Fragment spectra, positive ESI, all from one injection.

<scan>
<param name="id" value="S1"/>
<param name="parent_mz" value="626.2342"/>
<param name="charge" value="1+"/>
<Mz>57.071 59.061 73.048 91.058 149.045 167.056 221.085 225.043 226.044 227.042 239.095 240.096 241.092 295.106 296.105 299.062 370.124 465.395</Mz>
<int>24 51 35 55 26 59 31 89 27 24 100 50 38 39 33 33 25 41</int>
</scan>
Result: By mass alone: 59.061 C2H7N2+, 57.071 C4H9+. No formula scored well. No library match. It comes off at 13.7 min.

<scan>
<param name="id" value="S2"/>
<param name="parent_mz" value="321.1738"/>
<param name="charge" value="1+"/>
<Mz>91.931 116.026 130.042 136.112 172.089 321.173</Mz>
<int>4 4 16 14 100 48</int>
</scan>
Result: Ion formula probably C18H26ClN2O+. It comes off at 2.7 min.
Chance of each structure for C18H25ClN2O [M+H]+: Cc1ccccc1NC(=O)CCN1CCCC2CC(Cl)CC21, p=22%; none of these, p=78%
Assigned peaks: 116.026 C5H7ClN+; 130.042 C6H9ClN+; 136.112 C9H14N+; 172.089 C9H15ClN+; 321.173 C18H26ClN2O+ (precursor)

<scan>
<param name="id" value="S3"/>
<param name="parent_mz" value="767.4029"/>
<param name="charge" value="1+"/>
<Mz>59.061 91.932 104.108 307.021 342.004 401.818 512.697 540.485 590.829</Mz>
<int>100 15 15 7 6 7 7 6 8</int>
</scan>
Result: Ion formula probably C44H55N4O8+. It comes off at 5.1 min.
Chance of each structure for C44H54N4O8 [M+H]+: CC(C)C(NC(=O)OCc1ccccc1)C(=O)NC(Cc1ccccc1)C(O)C(O)C(Cc1ccccc1)NC(=O)C(NC(=O)OCc1ccccc1)C(C)C, p=39%; none of these, p=61%
Assigned peaks: 59.061 C2H7N2+; 104.108 C5H14NO+; 307.021 C12H7N2O8+

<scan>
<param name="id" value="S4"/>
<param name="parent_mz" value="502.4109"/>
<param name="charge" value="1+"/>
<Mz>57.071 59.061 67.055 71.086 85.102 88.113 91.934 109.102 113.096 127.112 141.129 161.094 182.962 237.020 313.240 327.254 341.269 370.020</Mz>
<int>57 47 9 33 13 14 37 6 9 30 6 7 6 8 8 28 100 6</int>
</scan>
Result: Ion formula probably C28H56NO6+. It comes off at 9.8 min.
Assigned peaks: 57.071 C4H9+; 67.055 C5H7+; 71.086 C5H11+; 85.102 C6H13+; 109.102 C8H13+; 113.096 C7H13O+; 127.112 C8H15O+; 141.129 C9H17O+; 313.240 C18H33O4+; 327.254 C19H35O4+; 341.269 C20H37O4+

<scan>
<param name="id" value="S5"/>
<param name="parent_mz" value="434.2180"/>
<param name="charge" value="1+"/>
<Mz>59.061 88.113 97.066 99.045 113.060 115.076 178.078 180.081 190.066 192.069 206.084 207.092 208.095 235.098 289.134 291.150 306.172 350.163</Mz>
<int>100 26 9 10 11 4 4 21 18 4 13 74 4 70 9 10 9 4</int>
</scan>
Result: Ion formula probably C24H28N5O3+. It comes off at 1.8 min.
Chance of each structure: Valeryl-4-hydroxyvalsartan, CC(O)CCC(=O)N(Cc1ccc(-c2ccccc2-c2nn[nH]n2)cc1)C(C(=O)O)C(C)C as [M+H-H2O]+, p=30%; C=C(C)C(C(=O)O)N(Cc1ccc(-c2ccccc2-c2nn[nH]n2)cc1)C(=O)CCCC as [M+H]+, p=3%; CCC(=O)N(Cc1ccc(-c2ccccc2-c2nn[nH]n2)cc1)CC1(C(=O)O)CCCC1 as [M+H]+ (in silico), p=3%; none of these, p=64%
Assigned peaks: 59.061 C2H7N2+; 88.113 C5H14N+; 97.066 C6H9O+; 99.045 C5H7O2+; 113.060 C6H9O2+; 115.076 C6H11O2+; 180.081 C13H10N+; 190.066 C14H8N+; 206.084 C14H10N2+•; 207.092 C14H11N2+; 235.098 C14H11N4+; 289.134 C19H17N2O+; 291.150 C19H19N2O+; 306.172 C18H20N5+; 350.163 C19H20N5O2+ (loss of C5H8O)

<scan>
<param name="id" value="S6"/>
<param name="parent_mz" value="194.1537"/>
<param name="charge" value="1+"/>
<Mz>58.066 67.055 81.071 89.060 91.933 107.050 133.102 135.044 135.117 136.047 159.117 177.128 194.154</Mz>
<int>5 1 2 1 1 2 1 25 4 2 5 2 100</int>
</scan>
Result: Ion C12H20NO+, likely [M+H]+ of C12H19NO; structure open. It comes off at 7.0 min.

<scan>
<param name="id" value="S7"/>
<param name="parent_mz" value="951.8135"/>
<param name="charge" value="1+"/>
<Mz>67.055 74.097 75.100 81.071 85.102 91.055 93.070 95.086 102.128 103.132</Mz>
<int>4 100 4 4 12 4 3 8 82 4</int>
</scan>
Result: Ion formula probably C61H108NO6+. What was isolated is the M+1 isotope of that ion. It comes off at 15.6 min.

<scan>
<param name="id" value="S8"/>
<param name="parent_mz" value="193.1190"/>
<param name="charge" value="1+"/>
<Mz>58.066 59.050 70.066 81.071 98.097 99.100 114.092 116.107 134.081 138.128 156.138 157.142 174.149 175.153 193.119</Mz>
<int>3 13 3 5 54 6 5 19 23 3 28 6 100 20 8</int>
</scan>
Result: Ion C7H17N2O4+, likely [M+H]+ of C7H16N2O4; structure open. It comes off at 1.7 min.

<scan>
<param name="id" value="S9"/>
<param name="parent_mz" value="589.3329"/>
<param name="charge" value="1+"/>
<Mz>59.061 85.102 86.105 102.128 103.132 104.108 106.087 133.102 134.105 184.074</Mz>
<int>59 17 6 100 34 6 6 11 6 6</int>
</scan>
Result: By mass alone: 133.102 C10H13+, 106.087 C4H12NO2+, 104.108 C5H14NO+, 102.128 C6H16N+, 85.102 C6H13+, 59.061 C2H7N2+. No formula scored well. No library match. It comes off at 3.8 min.

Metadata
Source: Homo sapiens
Instrument: Q-Exactive
Study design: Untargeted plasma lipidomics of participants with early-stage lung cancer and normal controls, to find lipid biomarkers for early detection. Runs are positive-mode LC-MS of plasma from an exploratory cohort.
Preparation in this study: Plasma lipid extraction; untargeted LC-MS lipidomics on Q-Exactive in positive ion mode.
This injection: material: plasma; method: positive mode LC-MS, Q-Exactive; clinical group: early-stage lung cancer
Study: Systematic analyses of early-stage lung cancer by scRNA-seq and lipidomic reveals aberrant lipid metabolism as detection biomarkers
